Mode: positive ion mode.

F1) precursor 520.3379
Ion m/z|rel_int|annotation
104.1064|100|C5H14NO+
109.1006|5|C8H13+
124.9995|13|C2H6O4P+
146.9808|26|
184.0724|63|C5H15NO4P+
313.2699|14|
459.2417|10|
Assignment: C26H51NO7P+; most likely C26H50NO7P as [M+H]+. No structure assigned. Class: Glycerophospholipids. Eluted at 564 s. Energy setting: 39.

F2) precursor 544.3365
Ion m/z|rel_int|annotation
104.1064|100|C5H14NO+
105.1102|5|
125.0960|4|C8H13O+
146.9810|22|C2H5NaO4P+
148.9843|3|
184.0728|22|
339.2861|10|
485.2564|9|
Assignment: Tentatively the lipid LPC 18:1 (C26H52NO7P, [M+Na]+). This ion alone may not settle the call. Eluted at 564 s. Energy setting: 41.

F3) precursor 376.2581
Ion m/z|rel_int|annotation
108.0405|3|
125.0694|7|C6H9N2O+
126.0541|9|C6H8NO2+
143.0694|3|C7H11O3+
191.1145|5|
192.0992|2|
208.1422|14|C11H18N3O+
208.1660|3|
209.1286|21|
210.1077|5|
210.1278|7|
218.1273|14|C12H16N3O+
219.1122|5|C12H15N2O2+
274.1902|5|C16H24N3O+
275.1760|13|
292.1992|48|C16H26N3O2+ (C5H8O lost)
293.1852|33|C16H25N2O3+ (C5H9N lost)
302.1834|74|C17H24N3O2+ (C4H10O lost)
303.1876|17|
315.1465|3|
343.2211|3|
359.2491|3|
376.2584|100|precursor
Assignment: [M+H]+ of C21H33N3O3; best candidate, uncertain: CC(C)(C)C(=O)Nc1cc(NC(=O)C(C)(C)C)cc(NC(=O)C(C)(C)C)c1. Class: Benzene and substituted derivatives. Eluted at 566 s. Energy setting: 28.
Chance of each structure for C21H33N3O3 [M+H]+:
- 51% CC(C)(C)C(=O)Nc1cc(NC(=O)C(C)(C)C)cc(NC(=O)C(C)(C)C)c1
- 49% not listed

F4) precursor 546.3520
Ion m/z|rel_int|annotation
104.1062|100|C5H14NO+
105.1094|3|
109.1004|5|C8H13+
124.9988|17|
146.9806|26|C2H5NaO4P+
184.0718|48|
339.2895|4|
341.3019|11|C21H41O3+
485.2585|3|
487.2748|7|C23H45NaO7P+ (C3H9N lost)
Assignment: Ion formula probably C26H54NNaO7P+. Class: Glycerophospholipids. Eluted at 566 s. Energy setting: 41.

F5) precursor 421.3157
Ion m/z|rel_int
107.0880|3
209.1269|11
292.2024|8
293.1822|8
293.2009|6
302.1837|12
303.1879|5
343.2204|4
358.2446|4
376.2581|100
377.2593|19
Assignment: Tentative formulas, best first: C23H41N4O3+ (44% of fragment height). Losses from the precursor: C2H7N to 376.2581. Eluted at 567 s. Energy setting: 31.

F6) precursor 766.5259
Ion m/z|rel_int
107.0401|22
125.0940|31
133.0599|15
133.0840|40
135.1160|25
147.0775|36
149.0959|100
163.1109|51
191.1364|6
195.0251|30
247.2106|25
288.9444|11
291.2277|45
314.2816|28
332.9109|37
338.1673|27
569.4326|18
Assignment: By mass alone: 163.1109 C11H15O+, 135.1160 C10H15+. Eluted at 567 s. Energy setting: 59.

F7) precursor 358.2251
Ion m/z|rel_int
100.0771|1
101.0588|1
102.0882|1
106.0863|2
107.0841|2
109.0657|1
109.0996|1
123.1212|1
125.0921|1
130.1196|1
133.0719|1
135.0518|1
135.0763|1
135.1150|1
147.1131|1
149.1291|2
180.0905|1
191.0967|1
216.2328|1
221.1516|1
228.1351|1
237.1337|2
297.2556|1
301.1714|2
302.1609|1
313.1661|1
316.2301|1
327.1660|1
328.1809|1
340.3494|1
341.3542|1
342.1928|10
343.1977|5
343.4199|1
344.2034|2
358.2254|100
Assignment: Ion formula C24H28N3+; adduct and structure open. A better scan would help confirm this. Eluted at 570 s. Energy setting: 26.

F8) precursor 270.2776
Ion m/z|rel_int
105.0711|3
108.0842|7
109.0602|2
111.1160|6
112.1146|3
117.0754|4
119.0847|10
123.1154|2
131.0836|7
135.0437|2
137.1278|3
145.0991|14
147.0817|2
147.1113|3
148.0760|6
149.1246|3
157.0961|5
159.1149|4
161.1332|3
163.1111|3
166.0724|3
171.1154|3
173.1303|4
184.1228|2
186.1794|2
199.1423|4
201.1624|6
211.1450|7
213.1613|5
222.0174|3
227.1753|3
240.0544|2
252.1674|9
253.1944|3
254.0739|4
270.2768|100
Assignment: Ion formula probably C17H36NO+. Eluted at 571 s. Energy setting: 19.

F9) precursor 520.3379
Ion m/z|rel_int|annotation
104.1066|100|C5H14NO+
105.1104|5|
124.9998|16|C2H6O4P+
146.9806|6|
166.0622|10|C5H13NO3P+
184.0723|63|C5H15NO4P+
185.0745|4|
313.2726|7|C19H37O3+
Assignment: C26H51NO7P+; most likely C26H50NO7P as [M+H]+. No structure assigned. Class: Glycerophospholipids. Eluted at 573 s. Energy setting: 39.

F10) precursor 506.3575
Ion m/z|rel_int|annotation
104.1065|47|C5H14NO+
105.0667|3|
105.1104|4|
106.9911|4|
109.0998|7|C8H13+
110.1023|5|
112.0739|9|
116.0507|9|
120.9663|3|
123.1135|6|
124.9989|100|C2H6O4P+
125.1116|5|
126.0005|8|
137.0006|7|
137.1290|5|
139.0040|5|
146.9846|4|
163.0144|75|C5H8O4P+
166.0608|28|C5H13NO3P+
167.1405|4|
173.1346|4|
181.0285|12|
184.0728|8|C5H15NO4P+
185.0763|6|
211.1070|4|
240.1013|5|
275.2356|4|
281.0485|4|
294.1828|4|
341.3049|6|
346.1164|4|
442.3648|4|
445.2922|5|
447.2827|13|C23H44O6P+ (C3H9N lost)
469.3535|7|
506.3560|16|precursor
Assignment: Tentatively the lipid LPC O-18:2 (C26H52NO6P, [M+H]+). Eluted at 573 s. Energy setting: 38.

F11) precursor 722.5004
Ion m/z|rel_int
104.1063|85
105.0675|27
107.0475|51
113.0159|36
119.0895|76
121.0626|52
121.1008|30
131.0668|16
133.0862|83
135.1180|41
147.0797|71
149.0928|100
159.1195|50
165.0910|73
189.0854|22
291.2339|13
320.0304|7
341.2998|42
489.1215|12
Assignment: By mass alone: 121.1008 C9H13+, 104.1063 C5H14NO+. Commonly read as 104.1063 (choline), though other structures fit. Eluted at 573 s. Energy setting: 55.

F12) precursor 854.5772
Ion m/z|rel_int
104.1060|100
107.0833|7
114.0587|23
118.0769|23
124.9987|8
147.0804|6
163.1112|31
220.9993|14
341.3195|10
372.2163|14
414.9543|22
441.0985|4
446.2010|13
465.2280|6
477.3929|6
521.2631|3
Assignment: By mass alone: 163.1112 C11H15O+, 104.1060 C5H14NO+. Commonly read as 104.1060 (choline), though other structures fit. Eluted at 576 s. Energy setting: 65.9.

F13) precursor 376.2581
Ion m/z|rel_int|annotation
126.0560|3|
190.1064|4|
191.1160|3|C11H15N2O+
208.1429|7|C11H18N3O+
209.1273|31|C11H17N2O2+
210.1120|2|
210.1276|5|
218.1277|8|C12H16N3O+
219.1116|3|
219.1305|2|
259.1667|2|
275.1750|19|
292.2012|29|
293.1852|29|C16H25N2O3+ (C5H9N lost)
294.1869|6|
302.1835|69|C17H24N3O2+ (C4H10O lost)
358.2442|9|
376.2574|100|precursor
Assignment: [M+H]+ of C21H33N3O3; best candidate, uncertain: CC(C)(C)C(=O)Nc1cc(NC(=O)C(C)(C)C)cc(NC(=O)C(C)(C)C)c1. Class: Benzene and substituted derivatives. Eluted at 580 s. Energy setting: 28.
Chance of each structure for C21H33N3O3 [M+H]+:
- 51% CC(C)(C)C(=O)Nc1cc(NC(=O)C(C)(C)C)cc(NC(=O)C(C)(C)C)c1
- 49% not listed

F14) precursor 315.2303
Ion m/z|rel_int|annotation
107.0846|6|C8H11+
109.0646|100|C7H9O+
111.0786|3|
119.0844|6|C9H11+
121.0632|5|C8H9O+
121.1037|7|
123.0783|5|
125.0923|3|
133.0996|3|
139.1089|5|
147.1148|6|
159.1153|7|C12H15+
173.1298|3|
201.1609|4|
215.1394|4|
215.1782|3|
227.1758|5|
239.1763|5|
264.1855|3|
297.2195|7|C21H29O+ (H2O lost)
315.2282|14|precursor
Assignment: [M+H]+ of C21H30O2; a weak lead is progesterone, CC(=O)C1CCC2C3CCC4=CC(=O)CCC4(C)C3CCC12C or something close to it. Class: Steroids and steroid derivatives. A better scan would help confirm this. Eluted at 580 s. Energy setting: 23.
Chance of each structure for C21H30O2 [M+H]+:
- 47% progesterone, CC(=O)C1CCC2C3CCC4=CC(=O)CCC4(C)C3CCC12C
- 14% CC(=O)C1CCC2C1CCC1(C)C2CCC2=CC(=O)CCC21C
- 9% C=C1CCC(O)CC1=CC=C1CCCC2(C)C(C(C)=O)CCC12
- 5% CC(C)C12CCC3C(CCC4=CC(=O)CCC43C)C1CCC2=O
- 3% CC(=O)C1CCC2C3CCC4=CCC(=O)CC4(C)C3CCC12C
- 22% not listed

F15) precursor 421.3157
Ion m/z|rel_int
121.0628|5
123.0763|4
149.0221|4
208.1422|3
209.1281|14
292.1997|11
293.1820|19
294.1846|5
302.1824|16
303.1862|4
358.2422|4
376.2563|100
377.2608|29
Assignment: Tentative formulas, best first: C23H41N4O3+ (40% of fragment height). Eluted at 580 s. Energy setting: 31.

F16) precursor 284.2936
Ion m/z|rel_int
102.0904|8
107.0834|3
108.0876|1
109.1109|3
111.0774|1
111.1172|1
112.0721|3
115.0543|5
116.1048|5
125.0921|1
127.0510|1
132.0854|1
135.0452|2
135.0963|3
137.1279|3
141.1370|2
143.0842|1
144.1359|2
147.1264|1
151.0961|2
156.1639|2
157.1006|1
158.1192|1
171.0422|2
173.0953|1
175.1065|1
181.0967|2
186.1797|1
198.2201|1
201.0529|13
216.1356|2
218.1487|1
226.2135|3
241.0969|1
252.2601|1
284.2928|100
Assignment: Ion formula probably C18H38NO+. Eluted at 581 s. Energy setting: 20.

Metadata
Species: Homo sapiens
MS platform: Agilent 6550 QTOF
Method: RPLC positive mode
Clinical group: unexplained infertility
Material: follicular fluid
Sample: sample source: Follicular fluid; fertility status: UI
Data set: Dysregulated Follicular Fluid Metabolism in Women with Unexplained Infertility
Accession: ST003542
